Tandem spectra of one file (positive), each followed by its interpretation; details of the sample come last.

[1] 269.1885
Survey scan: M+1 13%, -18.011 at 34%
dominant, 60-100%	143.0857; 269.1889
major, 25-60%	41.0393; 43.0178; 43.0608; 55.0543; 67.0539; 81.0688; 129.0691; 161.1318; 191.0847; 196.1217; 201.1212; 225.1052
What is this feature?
Tentative composition C19H25O+. (p = 0.57). Observed at 9.3 min. Energy setting: 20.
Possible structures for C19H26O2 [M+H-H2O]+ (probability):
  6-Dehydrotestosterone, CC12CCC(=O)C=C1C=CC1C2CCC2(C)C(O)CCC12: 0.13
  other: 0.87
Fragment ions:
  m/z 269.1889 C19H25O+ precursor
  m/z 161.1318 C12H17+
  m/z 143.0857 C11H11+
  m/z 129.0691 C10H9+
  m/z 81.0688 C6H9+
  m/z 67.0539 C5H7+
  m/z 55.0543 C4H7+
  m/z 43.0178 C2H3O+
  m/z 41.0393 C3H5+

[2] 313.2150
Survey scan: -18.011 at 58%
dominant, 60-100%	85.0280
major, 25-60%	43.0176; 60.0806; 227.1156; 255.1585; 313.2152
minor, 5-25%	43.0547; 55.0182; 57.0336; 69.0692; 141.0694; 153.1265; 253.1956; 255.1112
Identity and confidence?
Tentative composition C21H29O2+. (p = 0.85). Observed at 9.3 min. Energy setting: 20.
Possible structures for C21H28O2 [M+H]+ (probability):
  dydrogesterone, CC(=O)C1CCC2C3C=CC4=CC(=O)CCC4(C)C3CCC12C: 0.24
  Tibolone, C#CC1(O)CCC2C3C(C)CC4=C(CCC(=O)C4)C3CCC21C: 0.04
  other: 0.72
Fragment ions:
  m/z 313.2152 C21H29O2+ precursor
  m/z 153.1265 C10H17O+
  m/z 141.0694 C11H9+
  m/z 85.0280 C4H5O2+
  m/z 69.0692 C5H9+
  m/z 57.0336 C3H5O+
  m/z 55.0182 C3H3O+
  m/z 43.0547 C3H7+
  m/z 43.0176 C2H3O+

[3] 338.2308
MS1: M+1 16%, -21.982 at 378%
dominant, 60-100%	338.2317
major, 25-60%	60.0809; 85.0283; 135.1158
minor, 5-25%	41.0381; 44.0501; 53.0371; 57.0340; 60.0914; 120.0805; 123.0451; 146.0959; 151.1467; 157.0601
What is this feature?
Tentative composition C19H32NO4+. (p = 0.81). Observed at 9.3 min. Energy setting: 20.
Fragment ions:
  m/z 338.2317 C19H32NO4+ precursor
  m/z 151.1467 C11H19+
  m/z 146.0959 C10H12N+
  m/z 135.1158 C10H15+
  m/z 120.0805 C8H10N+
  m/z 85.0283 C4H5O2+
  m/z 60.0809 C3H10N+
  m/z 57.0340 C3H5O+
  m/z 44.0501 C2H6N+
  m/z 41.0381 C3H5+

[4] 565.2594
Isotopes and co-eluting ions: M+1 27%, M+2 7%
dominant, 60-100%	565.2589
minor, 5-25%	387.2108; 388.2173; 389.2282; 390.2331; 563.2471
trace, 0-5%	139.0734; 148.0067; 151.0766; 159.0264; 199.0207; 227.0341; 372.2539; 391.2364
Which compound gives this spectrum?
Tentative composition C27H42NaO11+. This scan alone may not settle the call. Observed at 9.3 min. Energy setting: 20.

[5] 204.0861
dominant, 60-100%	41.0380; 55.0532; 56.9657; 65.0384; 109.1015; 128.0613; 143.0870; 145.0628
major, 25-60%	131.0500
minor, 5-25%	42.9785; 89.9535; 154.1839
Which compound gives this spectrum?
Fragments with one fitting formula: 65.0384 C5H5+, 41.0380 C3H5+. Observed at 9.3 min. Energy setting: 20.

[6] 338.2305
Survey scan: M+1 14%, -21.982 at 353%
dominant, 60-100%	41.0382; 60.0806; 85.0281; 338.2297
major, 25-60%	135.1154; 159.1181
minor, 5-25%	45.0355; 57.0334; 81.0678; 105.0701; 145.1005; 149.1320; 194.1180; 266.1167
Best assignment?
Tentative composition C19H32NO4+. (p = 0.50). Observed at 9.3 min. Energy setting: 20.
Fragment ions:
  m/z 338.2297 C19H32NO4+ precursor
  m/z 149.1320 C11H17+
  m/z 145.1005 C11H13+
  m/z 135.1154 C10H15+
  m/z 105.0701 C8H9+
  m/z 85.0281 C4H5O2+
  m/z 60.0806 C3H10N+
  m/z 57.0334 C3H5O+
  m/z 41.0382 C3H5+

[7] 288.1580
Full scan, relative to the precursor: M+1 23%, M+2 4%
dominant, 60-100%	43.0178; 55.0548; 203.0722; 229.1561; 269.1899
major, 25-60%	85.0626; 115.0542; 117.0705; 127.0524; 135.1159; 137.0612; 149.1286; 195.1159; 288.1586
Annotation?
The ion is C17H22NO3+. Observed at 9.3 min. Energy setting: 20.

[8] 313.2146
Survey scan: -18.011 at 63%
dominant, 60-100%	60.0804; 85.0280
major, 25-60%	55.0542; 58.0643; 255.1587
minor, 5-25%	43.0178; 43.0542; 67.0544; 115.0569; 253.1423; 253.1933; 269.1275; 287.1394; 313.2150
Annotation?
Tentative composition C21H29O2+. (p = 0.80). Observed at 9.3 min. Energy setting: 20.
Fragment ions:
  m/z 313.2150 C21H29O2+ precursor
  m/z 253.1933 C19H25+ (loss of C2H4O2)
  m/z 85.0280 C4H5O2+
  m/z 67.0544 C5H7+
  m/z 55.0542 C4H7+
  m/z 43.0542 C3H7+
  m/z 43.0178 C2H3O+

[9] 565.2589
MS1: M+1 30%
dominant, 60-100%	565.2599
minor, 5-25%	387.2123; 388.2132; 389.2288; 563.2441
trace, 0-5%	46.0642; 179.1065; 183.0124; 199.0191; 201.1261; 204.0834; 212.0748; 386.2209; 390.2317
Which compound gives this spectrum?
Tentative composition C27H42NaO11+. Observed at 9.3 min. Energy setting: 20.

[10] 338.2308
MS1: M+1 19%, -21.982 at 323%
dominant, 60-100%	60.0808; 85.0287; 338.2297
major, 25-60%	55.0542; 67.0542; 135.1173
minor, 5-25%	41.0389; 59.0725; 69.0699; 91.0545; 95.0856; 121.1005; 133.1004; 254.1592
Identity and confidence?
Tentative composition C19H32NO4+. (p = 0.80). Observed at 9.3 min. Energy setting: 20.
Fragment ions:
  m/z 338.2297 C19H32NO4+ precursor
  m/z 133.1004 C10H13+
  m/z 121.1005 C9H13+
  m/z 95.0856 C7H11+
  m/z 91.0545 C7H7+
  m/z 85.0287 C4H5O2+
  m/z 69.0699 C5H9+
  m/z 67.0542 C5H7+
  m/z 60.0808 C3H10N+
  m/z 55.0542 C4H7+
  m/z 41.0389 C3H5+

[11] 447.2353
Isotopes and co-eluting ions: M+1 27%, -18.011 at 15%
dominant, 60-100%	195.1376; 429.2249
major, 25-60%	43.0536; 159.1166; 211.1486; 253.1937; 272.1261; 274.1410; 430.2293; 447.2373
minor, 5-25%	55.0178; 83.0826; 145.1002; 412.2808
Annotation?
Tentative composition C25H35O7+. (p = 0.89). Observed at 9.3 min. Energy setting: 20.
Fragment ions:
  m/z 447.2373 C25H35O7+ precursor
  m/z 429.2249 C25H33O6+ (loss of H2O)
  m/z 253.1937 C19H25+
  m/z 195.1376 C12H19O2+
  m/z 159.1166 C12H15+
  m/z 145.1002 C11H13+
  m/z 55.0178 C3H3O+
  m/z 43.0536 C3H7+

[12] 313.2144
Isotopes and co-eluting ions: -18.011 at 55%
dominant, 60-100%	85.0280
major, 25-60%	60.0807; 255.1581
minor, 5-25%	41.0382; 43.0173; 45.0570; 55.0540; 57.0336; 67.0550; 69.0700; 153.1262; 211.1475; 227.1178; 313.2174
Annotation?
Tentative composition C21H29O2+. (p = 0.66). Observed at 9.3 min. Energy setting: 20.
Fragment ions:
  m/z 313.2174 C21H29O2+ precursor
  m/z 211.1475 C16H19+
  m/z 153.1262 C10H17O+
  m/z 85.0280 C4H5O2+
  m/z 69.0700 C5H9+
  m/z 57.0336 C3H5O+
  m/z 55.0540 C4H7+
  m/z 43.0173 C2H3O+
  m/z 41.0382 C3H5+

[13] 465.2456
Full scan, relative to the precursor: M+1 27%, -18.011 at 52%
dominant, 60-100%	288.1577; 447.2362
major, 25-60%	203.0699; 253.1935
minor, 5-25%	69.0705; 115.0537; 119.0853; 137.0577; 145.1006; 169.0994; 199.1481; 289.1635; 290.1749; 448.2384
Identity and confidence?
Losses from the precursor: H2O to 447.2362. Fragments with one fitting formula: 145.1006 C11H13+, 119.0853 C9H11+, 115.0537 C9H7+. Formula candidates: C24H34N4NaO4+ (82% of fragment height). Observed at 9.3 min. Energy setting: 20.

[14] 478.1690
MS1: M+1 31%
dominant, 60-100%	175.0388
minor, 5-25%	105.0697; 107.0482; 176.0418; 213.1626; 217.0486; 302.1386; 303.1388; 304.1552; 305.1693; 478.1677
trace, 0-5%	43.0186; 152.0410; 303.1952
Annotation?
Losses from the precursor: C6H8O6 to 302.1386. Fragments with one fitting formula: 105.0697 C8H9+. Observed at 9.3 min. Energy setting: 20.

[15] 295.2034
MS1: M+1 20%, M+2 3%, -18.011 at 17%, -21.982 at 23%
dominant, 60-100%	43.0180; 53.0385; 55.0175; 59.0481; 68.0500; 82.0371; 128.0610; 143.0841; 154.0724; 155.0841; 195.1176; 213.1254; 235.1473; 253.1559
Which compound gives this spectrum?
Tentative composition C21H27O+. This ion alone may not settle the call. Some main peaks are unassigned, so the spectrum may be mixed. Observed at 9.3 min. Energy setting: 20.

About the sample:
Source: Homo sapiens
MS platform: Bruker TIMS tof MS
Sample: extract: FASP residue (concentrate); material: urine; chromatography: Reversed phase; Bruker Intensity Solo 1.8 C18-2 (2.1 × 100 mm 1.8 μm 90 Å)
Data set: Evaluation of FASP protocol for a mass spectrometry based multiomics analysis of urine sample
